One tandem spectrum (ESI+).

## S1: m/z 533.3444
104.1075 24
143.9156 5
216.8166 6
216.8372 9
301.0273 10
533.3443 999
The ion is C26H54KO8+. This ion alone may not settle the call.

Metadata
Study organism: Rattus norvegicus
Acquired on: Thermo Q Exactive HF-X Orbitrap
Sample metadata: method: positive ion mode, reversed phase HSS T3; material: Rat H9C2 cell line; chromatography: Reversed phase; ACQUITY UPLC HSS T3 (100 x 2.1mm,1.8um)
Dataset: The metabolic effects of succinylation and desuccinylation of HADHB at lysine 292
